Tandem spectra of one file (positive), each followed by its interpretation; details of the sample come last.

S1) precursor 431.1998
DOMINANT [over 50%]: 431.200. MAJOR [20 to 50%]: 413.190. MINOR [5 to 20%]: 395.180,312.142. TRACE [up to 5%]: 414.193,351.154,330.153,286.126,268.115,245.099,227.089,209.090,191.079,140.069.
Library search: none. Candidate ion formulas, none certain: C17H32N2NaO9+ (score 0.17, explains 95%). Losses from the precursor: H2O to 413.190, 2 H2O to 395.180. Eluted at 0.6 min.

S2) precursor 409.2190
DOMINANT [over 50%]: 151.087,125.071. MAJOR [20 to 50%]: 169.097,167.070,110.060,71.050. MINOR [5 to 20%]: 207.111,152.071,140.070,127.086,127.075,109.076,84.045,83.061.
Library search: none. Candidate ion formulas, none certain: C17H33N2O9+ (score 0.50, explains 100%). Assuming C17H33N2O9+: peaks explained: 169.097 C8H13N2O2+, 167.070 C9H11O3+, 152.071 C8H10NO2+, 151.087 C8H11N2O+, 140.070 C7H10NO2+, 127.086 C6H11N2O+, 125.071 C6H9N2O+, 110.060 C6H8NO+, 109.076 C6H9N2+, 84.045 C4H6NO+, 83.061 C4H7N2+, 71.050 C4H7O+. Eluted at 0.6 min.

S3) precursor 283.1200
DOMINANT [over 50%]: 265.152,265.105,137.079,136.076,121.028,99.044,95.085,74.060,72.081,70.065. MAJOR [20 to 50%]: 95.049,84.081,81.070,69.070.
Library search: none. No confident formula. Low-mass fragments fit 95.085 C7H11+, 84.081 C5H10N+, 81.070 C6H9+, 74.060 C3H8NO+, 72.081 C4H10N+, 70.065 C4H8N+, 69.070 C5H9+. Eluted at 0.7 min.

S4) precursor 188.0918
DOMINANT [over 50%]: 145.134,86.097 [C5H12N+]. MAJOR [20 to 50%]: 170.154,170.064,142.086 [C7H12NO2+],141.091,128.107,123.080,114.091 [C6H12NO+],100.112 [C6H14N+],99.081 [C6H11O+],81.070 [C6H9+]. MINOR [5 to 20%]: 109.065 [C7H9O+],95.086 [C7H11+].
Ion C8H14NO4+, likely [M+H]+ of C8H13NO4; structure open. Eluted at 0.8 min.

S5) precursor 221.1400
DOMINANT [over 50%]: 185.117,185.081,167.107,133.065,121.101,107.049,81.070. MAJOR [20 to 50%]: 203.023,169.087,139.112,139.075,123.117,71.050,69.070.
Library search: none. No confident formula. Low-mass fragments fit 69.070 C5H9+. Eluted at 0.8 min.

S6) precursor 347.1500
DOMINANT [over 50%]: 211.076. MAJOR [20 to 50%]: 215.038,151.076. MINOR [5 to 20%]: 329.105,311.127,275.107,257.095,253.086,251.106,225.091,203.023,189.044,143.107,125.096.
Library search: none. Candidate ion formulas, none certain: C20H19N4O2+ (score 0.32, explains 93%). Eluted at 0.9 min.

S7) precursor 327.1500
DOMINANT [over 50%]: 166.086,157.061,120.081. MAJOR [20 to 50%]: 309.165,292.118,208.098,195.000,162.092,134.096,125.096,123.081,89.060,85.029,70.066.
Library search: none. No confident formula. Low-mass fragments fit 134.096 C9H12N+, 120.081 C8H10N+, 89.060 C4H9O2+, 85.029 C4H5O2+, 70.066 C4H8N+. Eluted at 0.9 min.

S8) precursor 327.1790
DOMINANT [over 50%]: 327.179 [precursor]. MAJOR [20 to 50%]: 157.061 [C7H8N3Na+•]. MINOR [5 to 20%]: 309.167 [C16H22N4NaO+],287.045. TRACE [up to 5%]: 309.133,269.034,254.010,137.059 [C8H9O2+],123.081 [C8H11O+],111.056 [C5H7N2O+],107.086 [C8H11+],89.060,84.081 [C5H10N+],81.070 [C6H9+].
[M+Na]+ of C16H24N4O2; best candidate, uncertain: 8-Cyclopentyl-1,3-dipropylxanthine, CCCn1c(=O)c2nc(C3CCCC3)[nH]c2n(CCC)c1=O. Eluted at 1.3 min.
Candidates for C16H24N4O2 [M+Na]+, with the chance of each: 0.56 8-Cyclopentyl-1,3-dipropylxanthine, CCCn1c(=O)c2nc(C3CCCC3)[nH]c2n(CCC)c1=O; 0.44 something else

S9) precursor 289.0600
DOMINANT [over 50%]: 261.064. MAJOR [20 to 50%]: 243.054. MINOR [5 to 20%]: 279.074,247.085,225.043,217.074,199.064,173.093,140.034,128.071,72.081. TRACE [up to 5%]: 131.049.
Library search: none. Candidate ion formulas, none certain: C9H13N4O5S+ (score 0.20, explains 80%). Losses from the precursor: CO to 261.064, CH2O2 to 243.054. Low-mass fragments fit 140.034 C6H6NO3+, 72.081 C4H10N+. Eluted at 1.3 min.

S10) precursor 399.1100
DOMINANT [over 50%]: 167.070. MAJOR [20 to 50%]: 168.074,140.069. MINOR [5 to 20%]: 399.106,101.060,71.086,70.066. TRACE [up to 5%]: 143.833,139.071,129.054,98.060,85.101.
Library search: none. No confident formula. Low-mass fragments fit 71.086 C5H11+, 70.066 C4H8N+. Eluted at 1.4 min.

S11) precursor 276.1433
DOMINANT [over 50%]: 162.040 [C5H8NO5+],116.034 [C4H6NO3+]. MINOR [5 to 20%]: 241.107 [C12H17O5+],230.139 [C11H20NO4+],223.098 [C12H15O4+],202.087,188.071 [C11H10NO2+],186.091 [C12H12NO+],159.092,144.081 [C10H10N+],142.078,111.044 [C6H7O2+],88.040 [C3H6NO2+],70.029 [C3H4NO+].
Best ion formula, uncertain: C12H22NO6+. Eluted at 1.4 min.

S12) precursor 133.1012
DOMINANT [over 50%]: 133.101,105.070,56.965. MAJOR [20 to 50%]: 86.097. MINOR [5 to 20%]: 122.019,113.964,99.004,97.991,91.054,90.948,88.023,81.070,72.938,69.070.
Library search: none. No confident formula. Losses from the precursor: C2H4 to 105.070, C3H6 to 91.054. Low-mass fragments fit 105.070 C8H9+, 91.054 C7H7+, 81.070 C6H9+. Eluted at 1.5 min.

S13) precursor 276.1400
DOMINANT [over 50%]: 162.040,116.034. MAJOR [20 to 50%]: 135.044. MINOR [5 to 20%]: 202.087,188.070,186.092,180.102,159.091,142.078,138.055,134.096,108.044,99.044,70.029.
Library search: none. No confident formula. Low-mass fragments fit 134.096 C9H12N+, 70.029 C3H4NO+. Eluted at 1.6 min.

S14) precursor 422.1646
DOMINANT [over 50%]: 179.034 [C9H7O4+]. MAJOR [20 to 50%]: 358.114 [C15H20NO9+],238.071,196.060 [C9H10NO4+],178.050 [C9H8NO3+],151.039 [C8H7O3+]. MINOR [5 to 20%]: 340.103 [C15H18NO8+],316.103 [C13H18NO8+],220.061 [C11H10NO4+],182.045 [C8H8NO4+],150.055 [C8H8NO2+],144.081,134.060,60.045.
Best ion formula, uncertain: C17H28NO11+. Eluted at 1.7 min.

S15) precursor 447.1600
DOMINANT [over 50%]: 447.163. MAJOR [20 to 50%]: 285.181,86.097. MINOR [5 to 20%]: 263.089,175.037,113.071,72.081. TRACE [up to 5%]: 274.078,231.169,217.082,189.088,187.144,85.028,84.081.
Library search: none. Candidate ion formulas, none certain: C18H27N2O11+ (score 0.35, explains 94%). Low-mass fragments fit 113.071 C5H9N2O+, 86.097 C5H12N+, 84.081 C5H10N+, 72.081 C4H10N+. Eluted at 1.9 min.

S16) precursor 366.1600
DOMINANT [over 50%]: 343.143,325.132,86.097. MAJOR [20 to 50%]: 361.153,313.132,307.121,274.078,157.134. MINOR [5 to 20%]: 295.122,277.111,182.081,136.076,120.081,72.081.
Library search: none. No confident formula. Low-mass fragments fit 120.081 C8H10N+, 86.097 C5H12N+, 72.081 C4H10N+. Eluted at 1.9 min.

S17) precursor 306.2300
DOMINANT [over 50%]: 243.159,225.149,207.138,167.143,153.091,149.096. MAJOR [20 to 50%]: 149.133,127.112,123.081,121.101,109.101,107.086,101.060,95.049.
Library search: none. No confident formula. Eluted at 2.0 min.

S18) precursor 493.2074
DOMINANT [over 50%]: 295.132 [C19H19O3+],277.122,258.093,257.090,237.091 [C16H13O2+]. MAJOR [20 to 50%]: 313.143 [C19H21O4+],259.115,253.086 [C16H13O3+],249.091 [C17H13O2+],211.076 [C14H11O2+]. MINOR [5 to 20%]: 279.138 [C19H19O2+],253.122 [C17H17O2+],249.128 [C18H17O+],235.076 [C16H11O2+].
Ion C25H33O10+, likely [M+H]+ of C25H32O10; structure open. Eluted at 2.4 min.

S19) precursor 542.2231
DOMINANT [over 50%]: 181.050 [C9H9O4+],163.076 [C10H11O2+]. MAJOR [20 to 50%]: 345.134 [C19H21O6+],313.106,165.055 [C9H9O3+],162.068 [C10H10O2+•],131.049 [C9H7O+]. MINOR [5 to 20%]: 363.144 [C19H23O7+],248.139,199.060 [C9H11O5+],161.060 [C10H9O2+],155.071 [C8H11O3+],137.060 [C8H9O2+],85.029 [C4H5O2+].
Tentatively COc1cc(C2Oc3cc(CCCO)cc(OC4OC(CO)C(O)C(O)C4O)c3OC2CO)ccc1O or a related isomer (C25H32O12, [M+NH4]+). Likely class: Lignan glycosides. Eluted at 2.5 min.
Candidates for C25H32O12 [M+NH4]+, with the chance of each: 0.23 COc1cc(C2Oc3cc(CCCO)cc(OC4OC(CO)C(O)C(O)C4O)c3OC2CO)ccc1O; 0.04 COc1cc(C2Oc3cc(CCCO)cc(O)c3OC2CO)ccc1OC1OC(CO)C(O)C(O)C1O; 0.73 something else

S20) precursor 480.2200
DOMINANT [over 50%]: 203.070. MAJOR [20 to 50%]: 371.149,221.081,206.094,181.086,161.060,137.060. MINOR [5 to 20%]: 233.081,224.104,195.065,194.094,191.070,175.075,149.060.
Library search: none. Candidate ion formulas, none certain: C28H34NO4S+ (score 0.27, explains 100%). Eluted at 2.6 min.

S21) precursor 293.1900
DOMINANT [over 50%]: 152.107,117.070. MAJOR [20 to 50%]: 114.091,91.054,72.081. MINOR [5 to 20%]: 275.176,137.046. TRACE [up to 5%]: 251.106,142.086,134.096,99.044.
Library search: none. No confident formula. Low-mass fragments fit 117.070 C9H9+, 91.054 C7H7+, 72.081 C4H10N+. Eluted at 2.6 min.

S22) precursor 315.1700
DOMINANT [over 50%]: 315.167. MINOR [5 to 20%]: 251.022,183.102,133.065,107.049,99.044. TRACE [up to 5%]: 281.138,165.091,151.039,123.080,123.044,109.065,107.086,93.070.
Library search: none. Candidate ion formulas, none certain: C18H23N2O3+ (score 0.39, explains 86%). Low-mass fragments fit 107.086 C8H11+, 93.070 C7H9+. Eluted at 2.6 min.

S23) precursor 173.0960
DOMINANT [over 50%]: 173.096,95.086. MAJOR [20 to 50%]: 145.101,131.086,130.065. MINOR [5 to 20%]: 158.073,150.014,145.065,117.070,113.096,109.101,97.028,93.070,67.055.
Composition C12H13O+; not identified further. Eluted at 3.2 min.

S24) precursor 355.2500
DOMINANT [over 50%]: 319.227 [C20H31O3+],137.096 [C9H13O+]. MAJOR [20 to 50%]: 251.164 [C15H23O3+],147.117 [C11H15+],139.112 [C9H15O+],133.101,123.080 [C8H11O+],121.101,119.086 [C9H11+],109.101 [C8H13+],107.086 [C8H11+],95.086 [C7H11+],93.070 [C7H9+],81.070 [C6H9+].
Best ion formula, uncertain: C20H35O5+. Eluted at 3.4 min.

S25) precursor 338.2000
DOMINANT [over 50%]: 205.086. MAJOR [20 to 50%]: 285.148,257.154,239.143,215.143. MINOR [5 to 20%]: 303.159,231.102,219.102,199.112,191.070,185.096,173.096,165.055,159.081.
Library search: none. No confident formula. Eluted at 3.5 min.

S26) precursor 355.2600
DOMINANT [over 50%]: 355.263 [precursor]. MAJOR [20 to 50%]: 213.164 [C16H21+],167.070,159.117 [C12H15+],81.070 [C6H9+]. MINOR [5 to 20%]: 147.117 [C11H15+],145.101 [C11H13+],133.101,121.101,119.086 [C9H11+],107.086 [C8H11+],105.070 [C8H9+],95.086 [C7H11+],93.070 [C7H9+].
Best ion formula, uncertain: C24H35O2+. Eluted at 3.5 min.

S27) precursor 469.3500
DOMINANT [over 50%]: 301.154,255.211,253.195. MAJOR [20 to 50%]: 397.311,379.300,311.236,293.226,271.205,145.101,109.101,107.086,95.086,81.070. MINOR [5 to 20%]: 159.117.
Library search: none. No confident formula. Low-mass fragments fit 159.117 C12H15+, 145.101 C11H13+, 109.101 C8H13+, 107.086 C8H11+, 95.086 C7H11+, 81.070 C6H9+. Eluted at 3.7 min.

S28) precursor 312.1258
DOMINANT [over 50%]: 294.116 [C15H20NO3S+],276.105 [C15H18NO2S+]. MAJOR [20 to 50%]: 264.105 [C14H18NO2S+]. MINOR [5 to 20%]: 312.126 [precursor],295.119,266.121 [C14H20NO2S+],248.110 [C14H18NOS+],238.126 [C13H20NOS+],236.111 [C13H18NOS+],165.001 [C8H5O2S+],137.006 [C7H5OS+],95.086 [C7H11+]. TRACE [up to 5%]: 277.108,220.116 [C13H18NS+].
Ion C15H22NO4S+, likely [M+H]+ of C15H21NO4S; structure open. Eluted at 4.0 min.

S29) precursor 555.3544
DOMINANT [over 50%]: 357.279 [C24H37O2+]. MINOR [5 to 20%]: 358.283,215.179 [C16H23+],184.074,175.148 [C13H19+],161.133 [C12H17+],149.133 [C11H17+],147.117 [C11H15+],135.117,121.101,109.101 [C8H13+],107.086 [C8H11+],95.086 [C7H11+],81.070 [C6H9+].
Best ion formula, uncertain: C30H51O9+. Another ion of the same compound would help confirm this. Eluted at 4.0 min.

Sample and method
Species: Homo sapiens
Acquired on: Q Exactive
Preparation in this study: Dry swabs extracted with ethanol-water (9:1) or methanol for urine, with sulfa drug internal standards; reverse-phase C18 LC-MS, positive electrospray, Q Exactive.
Extract: ethanol-water (9:1)
Clinical group: healthy
Material: feces
Method: C18 positive ESI, Q Exactive
Study: Amerindians UrbanizationGradient
Repository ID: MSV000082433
